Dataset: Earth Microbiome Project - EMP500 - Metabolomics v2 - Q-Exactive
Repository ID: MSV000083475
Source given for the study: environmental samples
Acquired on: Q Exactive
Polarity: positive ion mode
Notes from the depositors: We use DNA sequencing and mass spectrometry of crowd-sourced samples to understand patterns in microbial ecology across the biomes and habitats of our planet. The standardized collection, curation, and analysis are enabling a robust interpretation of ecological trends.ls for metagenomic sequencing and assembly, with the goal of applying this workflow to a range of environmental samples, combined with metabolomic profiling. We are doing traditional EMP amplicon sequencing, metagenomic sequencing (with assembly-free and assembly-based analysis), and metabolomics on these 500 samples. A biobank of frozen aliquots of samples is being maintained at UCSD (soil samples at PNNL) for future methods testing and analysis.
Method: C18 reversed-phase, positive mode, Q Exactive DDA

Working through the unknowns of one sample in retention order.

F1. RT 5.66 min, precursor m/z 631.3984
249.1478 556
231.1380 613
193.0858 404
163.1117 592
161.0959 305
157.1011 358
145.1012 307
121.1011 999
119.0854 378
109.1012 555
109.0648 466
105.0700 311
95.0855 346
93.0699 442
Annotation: Candidate ion formulas, none certain: C40H55O6+ 0.67. Top candidate: [M+H]+ of C40H54O6. Assuming C40H55O6+: main product ions: 249.1478 C15H21O3+, 231.1380 C15H19O2+, 193.0858 C11H13O3+, 163.1117 C11H15O+, 161.0959 C11H13O+, 157.1011 C12H13+, 145.1012 C11H13+, 119.0854 C9H11+, 109.1012 C8H13+, 109.0648 C7H9O+, 105.0700 C8H9+, 95.0855 C7H11+, 93.0699 C7H9+. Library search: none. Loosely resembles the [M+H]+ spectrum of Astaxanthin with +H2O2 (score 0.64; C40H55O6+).

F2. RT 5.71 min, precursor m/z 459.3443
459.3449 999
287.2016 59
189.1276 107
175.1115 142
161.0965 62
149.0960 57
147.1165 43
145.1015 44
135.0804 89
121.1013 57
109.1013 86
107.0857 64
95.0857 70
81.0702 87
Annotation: By mass alone: 149.0960 C10H13O+, 147.1165 C11H15+, 145.1015 C11H13+, 135.0804 C9H11O+, 109.1013 C8H13+, 107.0857 C8H11+, 95.0857 C7H11+, 81.0702 C6H9+. Candidate ion formulas, none certain: C27H48NaO4+ 0.15. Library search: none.

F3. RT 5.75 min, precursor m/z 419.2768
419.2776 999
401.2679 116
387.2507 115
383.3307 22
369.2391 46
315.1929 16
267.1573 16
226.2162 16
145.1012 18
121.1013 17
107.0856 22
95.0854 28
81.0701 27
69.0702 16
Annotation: Tentative composition C23H40NaO5+. This ion alone may not settle the call. Confidence 0.70.
Peaks:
  419.2776: C23H40NaO5+ (precursor)
  387.2507: C22H36NaO4+ (CH4O lost)
  315.1929: C18H28NaO3+
  267.1573: C13H24NaO4+
  145.1012: C11H13+
  107.0856: C8H11+
  95.0854: C7H11+
  81.0701: C6H9+
  69.0702: C5H9+

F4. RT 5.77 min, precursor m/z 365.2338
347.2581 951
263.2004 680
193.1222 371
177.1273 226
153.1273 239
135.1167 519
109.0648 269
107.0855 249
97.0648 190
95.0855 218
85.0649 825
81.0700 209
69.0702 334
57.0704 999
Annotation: By mass alone: 153.1273 C10H17O+, 135.1167 C10H15+, 109.0648 C7H9O+, 107.0855 C8H11+, 97.0648 C6H9O+, 95.0855 C7H11+, 85.0649 C5H9O+, 81.0700 C6H9+, 69.0702 C5H9+, 57.0704 C4H9+. No confident formula. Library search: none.

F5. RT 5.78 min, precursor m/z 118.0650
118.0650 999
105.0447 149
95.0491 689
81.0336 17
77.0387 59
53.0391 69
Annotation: Tentative composition C8H8N+.

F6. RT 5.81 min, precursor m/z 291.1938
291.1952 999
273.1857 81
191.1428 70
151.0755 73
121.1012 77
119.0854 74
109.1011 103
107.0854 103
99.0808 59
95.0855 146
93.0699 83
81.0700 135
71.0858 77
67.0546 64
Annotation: By mass alone: 151.0755 C9H11O2+, 119.0854 C9H11+, 109.1011 C8H13+, 107.0854 C8H11+, 99.0808 C6H11O+, 95.0855 C7H11+, 93.0699 C7H9+, 81.0700 C6H9+, 71.0858 C5H11+, 67.0546 C5H7+. No confident formula. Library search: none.

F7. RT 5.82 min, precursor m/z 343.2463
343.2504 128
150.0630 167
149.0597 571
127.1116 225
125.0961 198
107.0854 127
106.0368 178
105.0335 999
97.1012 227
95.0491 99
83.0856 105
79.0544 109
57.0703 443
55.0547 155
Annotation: Tentative composition C19H35O5+. This scan alone may not settle the call. Confidence 0.51.
Peaks:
  343.2504: C19H35O5+ (precursor)
  149.0597: C9H9O2+
  127.1116: C8H15O+
  125.0961: C8H13O+
  107.0854: C8H11+
  105.0335: C7H5O+
  97.1012: C7H13+
  95.0491: C6H7O+
  83.0856: C6H11+
  79.0544: C6H7+
  57.0703: C4H9+
  55.0547: C4H7+

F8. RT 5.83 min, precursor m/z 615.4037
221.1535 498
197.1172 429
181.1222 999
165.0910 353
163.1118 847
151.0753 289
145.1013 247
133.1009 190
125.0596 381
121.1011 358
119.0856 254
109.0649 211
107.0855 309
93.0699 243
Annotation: Candidate ion formulas, none certain: C40H55O5+ 0.77. Top candidate: [M+H]+ of C40H54O5. Assuming C40H55O5+: peaks explained: 221.1535 C14H21O2+, 197.1172 C11H17O3+, 181.1222 C11H17O2+, 165.0910 C10H13O2+, 163.1118 C11H15O+, 151.0753 C9H11O2+, 145.1013 C11H13+, 133.1009 C10H13+, 125.0596 C7H9O2+, 119.0856 C9H11+, 109.0649 C7H9O+, 107.0855 C8H11+, 93.0699 C7H9+. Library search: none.

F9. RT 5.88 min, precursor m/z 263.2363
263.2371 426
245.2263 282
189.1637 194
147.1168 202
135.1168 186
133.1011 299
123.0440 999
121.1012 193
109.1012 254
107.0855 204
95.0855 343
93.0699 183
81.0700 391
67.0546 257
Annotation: The ion is C18H31O+. Class: Fatty Acyls. Confidence 1.00.
Peaks:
  263.2371: C18H31O+ (precursor)
  245.2263: C18H29+ (H2O lost)
  189.1637: C14H21+ (C4H10O lost)
  147.1168: C11H15+
  135.1168: C10H15+
  133.1011: C10H13+
  109.1012: C8H13+
  107.0855: C8H11+
  95.0855: C7H11+
  93.0699: C7H9+
  81.0700: C6H9+
  67.0546: C5H7+

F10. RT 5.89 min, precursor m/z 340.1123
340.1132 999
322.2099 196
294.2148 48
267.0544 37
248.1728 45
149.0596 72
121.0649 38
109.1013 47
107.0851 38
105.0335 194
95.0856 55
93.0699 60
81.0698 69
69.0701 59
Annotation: By mass alone: 121.0649 C8H9O+, 109.1013 C8H13+, 107.0851 C8H11+, 95.0856 C7H11+, 93.0699 C7H9+, 81.0698 C6H9+, 69.0701 C5H9+. No confident formula. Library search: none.

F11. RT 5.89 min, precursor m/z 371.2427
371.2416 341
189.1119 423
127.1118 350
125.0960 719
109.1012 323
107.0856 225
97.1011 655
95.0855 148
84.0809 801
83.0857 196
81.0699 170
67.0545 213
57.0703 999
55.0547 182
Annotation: By mass alone: 127.1118 C8H15O+, 125.0960 C8H13O+, 109.1012 C8H13+, 107.0856 C8H11+, 97.1011 C7H13+, 95.0855 C7H11+, 84.0809 C5H10N+, 83.0857 C6H11+, 81.0699 C6H9+, 67.0545 C5H7+, 57.0703 C4H9+, 55.0547 C4H7+. Possible markers: 84.0809 (lysine or pipecolate immonium). No confident formula. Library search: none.

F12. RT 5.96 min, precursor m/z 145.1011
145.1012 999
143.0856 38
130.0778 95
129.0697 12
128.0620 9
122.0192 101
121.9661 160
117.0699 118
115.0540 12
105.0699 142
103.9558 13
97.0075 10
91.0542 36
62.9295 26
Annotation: The ion is C11H13+. Possibly formed in the source. Confidence 1.00.
Peaks:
  145.1012: C11H13+ (precursor)
  130.0778: C10H10+•
  129.0697: C10H9+ (CH4 lost)
  117.0699: C9H9+ (C2H4 lost)
  115.0540: C9H7+ (C2H6 lost)
  105.0699: C8H9+ (C3H4 lost)
  91.0542: C7H7+ (C4H6 lost)

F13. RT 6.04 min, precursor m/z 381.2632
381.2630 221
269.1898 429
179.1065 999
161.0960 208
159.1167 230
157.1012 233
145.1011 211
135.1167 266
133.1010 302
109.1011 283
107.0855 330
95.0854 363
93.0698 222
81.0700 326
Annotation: The ion is C22H37O5+. This scan alone may not settle the call. Confidence 0.96.
Peaks:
  381.2630: C22H37O5+ (precursor)
  269.1898: C19H25O+
  179.1065: C11H15O2+
  161.0960: C11H13O+
  159.1167: C12H15+
  157.1012: C12H13+
  145.1011: C11H13+
  135.1167: C10H15+
  133.1010: C10H13+
  109.1011: C8H13+
  107.0855: C8H11+
  95.0854: C7H11+
  93.0698: C7H9+
  81.0700: C6H9+

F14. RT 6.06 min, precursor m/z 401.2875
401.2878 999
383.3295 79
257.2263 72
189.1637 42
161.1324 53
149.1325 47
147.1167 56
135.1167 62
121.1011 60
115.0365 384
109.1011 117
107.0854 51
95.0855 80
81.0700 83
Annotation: C20H42NaO6+; most likely C20H42O6 as [M+Na]+. No structure assigned. This scan alone may not settle the call. Confidence 0.79.
Peaks:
  401.2878: C20H42NaO6+ (precursor)
  257.2263: C19H29+
  189.1637: C14H21+
  161.1324: C12H17+
  149.1325: C11H17+
  147.1167: C11H15+
  135.1167: C10H15+
  115.0365: C3H8NaO3+
  109.1011: C8H13+
  107.0854: C8H11+
  95.0855: C7H11+
  81.0700: C6H9+

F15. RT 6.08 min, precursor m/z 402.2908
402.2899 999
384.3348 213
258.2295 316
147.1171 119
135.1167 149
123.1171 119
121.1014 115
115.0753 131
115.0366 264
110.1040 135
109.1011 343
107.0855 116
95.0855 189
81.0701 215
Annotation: Tentative composition C20H42NaO6+. The selected precursor is its M+1 isotope peak. Confidence 0.57.

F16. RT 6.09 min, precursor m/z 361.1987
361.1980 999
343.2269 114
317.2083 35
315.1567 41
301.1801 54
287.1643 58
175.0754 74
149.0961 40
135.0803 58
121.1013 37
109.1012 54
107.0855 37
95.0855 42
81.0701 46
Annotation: Tentative composition C19H30NaO5+. Confidence 0.53.
Peaks:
  361.1980: C19H30NaO5+ (precursor)
  317.2083: C18H30NaO3+ (CO2 lost)
  315.1567: C17H24NaO4+ (C2H6O lost)
  301.1801: C19H25O3+ (H5NaO2 lost)
  287.1643: C18H23O3+ (CH7NaO2 lost)
  175.0754: C11H11O2+
  149.0961: C10H13O+
  135.0803: C9H11O+
  109.1012: C8H13+
  107.0855: C8H11+
  95.0855: C7H11+
  81.0701: C6H9+

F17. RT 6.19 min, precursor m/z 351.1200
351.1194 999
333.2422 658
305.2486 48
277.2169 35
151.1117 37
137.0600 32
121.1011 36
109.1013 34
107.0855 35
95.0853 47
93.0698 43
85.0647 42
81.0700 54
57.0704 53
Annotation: The ion is C19H20NaO5+. This ion alone may not settle the call.

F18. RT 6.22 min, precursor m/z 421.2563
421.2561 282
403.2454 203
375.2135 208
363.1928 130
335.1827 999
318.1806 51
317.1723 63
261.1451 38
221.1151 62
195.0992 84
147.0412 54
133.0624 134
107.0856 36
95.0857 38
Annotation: Tentative composition C22H38NaO6+. Confidence 0.62.
Peaks:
  421.2561: C22H38NaO6+ (precursor)
  403.2454: C22H36NaO5+ (H2O lost)
  375.2135: C20H32NaO5+ (C2H6O lost)
  335.1827: C17H28NaO5+ (C5H10O lost)
  317.1723: C17H26NaO4+
  221.1151: C11H18NaO3+
  195.0992: C9H16NaO3+
  147.0412: C7H8NaO2+
  133.0624: C7H10NaO+

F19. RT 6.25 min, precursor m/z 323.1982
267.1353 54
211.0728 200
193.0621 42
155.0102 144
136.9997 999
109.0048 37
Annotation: [M+H]+ of C15H31O5P, probably butyl 3-dibutoxyphosphorylpropanoate, CCCCOC(=O)CCP(=O)(OCCCC)OCCCC. Class: Organic phosphonic acids and derivatives. Confidence 0.73.
Structure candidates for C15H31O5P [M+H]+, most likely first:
  butyl 3-dibutoxyphosphorylpropanoate, CCCCOC(=O)CCP(=O)(OCCCC)OCCCC: 73%
  other: 27%
Peaks:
  267.1353: C11H24O5P+ (C4H8 lost)
  211.0728: C7H16O5P+
  193.0621: C7H14O4P+
  155.0102: C3H8O5P+
  136.9997: C3H6O4P+

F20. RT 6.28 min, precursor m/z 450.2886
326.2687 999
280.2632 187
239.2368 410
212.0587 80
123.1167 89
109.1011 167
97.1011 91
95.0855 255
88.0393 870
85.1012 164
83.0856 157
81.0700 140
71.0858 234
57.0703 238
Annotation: C22H44NO6S+; most likely C22H43NO6S as [M+H]+. No structure assigned. Confidence 0.72.
Peaks:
  326.2687: C19H36NO3+
  280.2632: C18H34NO+
  239.2368: C16H31O+
  212.0587: C6H14NO5S+
  123.1167: C9H15+
  109.1011: C8H13+
  97.1011: C7H13+
  95.0855: C7H11+
  88.0393: C3H6NO2+
  85.1012: C6H13+
  83.0856: C6H11+
  81.0700: C6H9+
  71.0858: C5H11+
  57.0703: C4H9+

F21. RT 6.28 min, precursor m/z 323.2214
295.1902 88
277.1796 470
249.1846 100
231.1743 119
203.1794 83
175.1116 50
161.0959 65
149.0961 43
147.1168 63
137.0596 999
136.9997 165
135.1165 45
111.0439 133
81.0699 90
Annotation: C19H31O4+; most likely C19H30O4 as [M+H]+. No structure assigned. Confidence 0.77.
Peaks:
  295.1902: C17H27O4+ (C2H4 lost)
  277.1796: C17H25O3+ (C2H6O lost)
  249.1846: C16H25O2+ (C3H6O2 lost)
  231.1743: C16H23O+ (C3H8O3 lost)
  203.1794: C15H23+
  175.1116: C12H15O+
  161.0959: C11H13O+
  149.0961: C10H13O+
  147.1168: C11H15+
  137.0596: C8H9O2+
  135.1165: C10H15+
  111.0439: C6H7O2+
  81.0699: C6H9+

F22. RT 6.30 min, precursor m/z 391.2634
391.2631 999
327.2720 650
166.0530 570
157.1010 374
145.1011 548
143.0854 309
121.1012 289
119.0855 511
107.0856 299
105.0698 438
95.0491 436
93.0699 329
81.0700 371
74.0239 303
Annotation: Tentative composition C27H35O2+. This scan alone may not settle the call. Confidence 0.80.
Peaks:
  391.2631: C27H35O2+ (precursor)
  157.1010: C12H13+
  145.1011: C11H13+
  143.0854: C11H11+
  119.0855: C9H11+
  107.0856: C8H11+
  105.0698: C8H9+
  95.0491: C6H7O+
  93.0699: C7H9+
  81.0700: C6H9+

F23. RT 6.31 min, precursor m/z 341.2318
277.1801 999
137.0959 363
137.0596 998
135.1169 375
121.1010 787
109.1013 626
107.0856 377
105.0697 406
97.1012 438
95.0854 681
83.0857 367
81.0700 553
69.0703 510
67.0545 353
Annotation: C19H33O5+; most likely C19H32O5 as [M+H]+. No structure assigned. Confidence 0.80.
Peaks:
  277.1801: C17H25O3+ (C2H8O2 lost)
  137.0959: C9H13O+
  137.0596: C8H9O2+
  135.1169: C10H15+
  109.1013: C8H13+
  107.0856: C8H11+
  105.0697: C8H9+
  97.1012: C7H13+
  95.0854: C7H11+
  83.0857: C6H11+
  81.0700: C6H9+
  69.0703: C5H9+
  67.0545: C5H7+

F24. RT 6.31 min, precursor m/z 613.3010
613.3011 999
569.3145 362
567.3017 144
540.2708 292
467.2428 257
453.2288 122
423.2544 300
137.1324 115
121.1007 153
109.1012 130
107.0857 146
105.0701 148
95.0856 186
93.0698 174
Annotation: C35H41N4O6+; most likely C35H40N4O6 as [M+H]+. No structure assigned. Class: Tetrapyrroles and derivatives. This scan alone may not settle the call. Confidence 0.75.
Peaks:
  613.3011: C35H41N4O6+ (precursor)
  453.2288: C28H29N4O2+
  423.2544: C28H31N4+
  137.1324: C10H17+
  109.1012: C8H13+
  107.0857: C8H11+
  105.0701: C8H9+
  95.0856: C7H11+
  93.0698: C7H9+

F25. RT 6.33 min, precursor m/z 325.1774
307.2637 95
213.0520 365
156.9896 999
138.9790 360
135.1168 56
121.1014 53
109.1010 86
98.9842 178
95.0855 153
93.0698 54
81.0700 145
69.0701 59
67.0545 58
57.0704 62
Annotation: C14H30O6P+; most likely C14H29O6P as [M+H]+. No structure assigned. Confidence 0.85.
Peaks:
  213.0520: C6H14O6P+
  156.9896: C2H6O6P+
  138.9790: C2H4O5P+
  135.1168: C10H15+
  109.1010: C8H13+
  98.9842: H4O4P+
  95.0855: C7H11+
  93.0698: C7H9+
  81.0700: C6H9+
  69.0701: C5H9+
  67.0545: C5H7+
  57.0704: C4H9+

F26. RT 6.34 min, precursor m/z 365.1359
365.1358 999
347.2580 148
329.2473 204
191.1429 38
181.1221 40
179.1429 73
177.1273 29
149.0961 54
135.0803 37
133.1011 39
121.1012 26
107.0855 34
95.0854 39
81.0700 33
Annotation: The ion is C20H22NaO5+. This ion alone may not settle the call. Confidence 0.93.
Peaks:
  365.1358: C20H22NaO5+ (precursor)
  191.1429: C13H19O+
  181.1221: C11H17O2+
  179.1429: C12H19O+
  177.1273: C12H17O+
  149.0961: C10H13O+
  135.0803: C9H11O+
  133.1011: C10H13+
  107.0855: C8H11+
  95.0854: C7H11+
  81.0700: C6H9+

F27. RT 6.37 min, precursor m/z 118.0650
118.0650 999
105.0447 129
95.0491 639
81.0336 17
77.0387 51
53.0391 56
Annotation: Tentative composition C8H8N+.

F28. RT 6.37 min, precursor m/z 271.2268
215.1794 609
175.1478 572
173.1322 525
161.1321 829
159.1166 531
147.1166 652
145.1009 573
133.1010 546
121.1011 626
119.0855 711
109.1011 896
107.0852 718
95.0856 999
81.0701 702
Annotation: Tentative composition C16H31O3+. Confidence 0.56.
Peaks:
  175.1478: C13H19+ (C3H12O3 lost)
  173.1322: C13H17+ (C3H14O3 lost)
  147.1166: C11H15+
  145.1009: C11H13+
  133.1010: C10H13+
  119.0855: C9H11+
  109.1011: C8H13+
  107.0852: C8H11+
  95.0856: C7H11+
  81.0701: C6H9+

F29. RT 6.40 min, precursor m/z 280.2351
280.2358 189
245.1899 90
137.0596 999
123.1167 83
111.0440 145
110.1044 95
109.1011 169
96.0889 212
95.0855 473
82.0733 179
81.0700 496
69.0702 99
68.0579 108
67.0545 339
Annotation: The ion is C18H31O2+. The selected precursor is its M+1 isotope peak. Confidence 0.98.
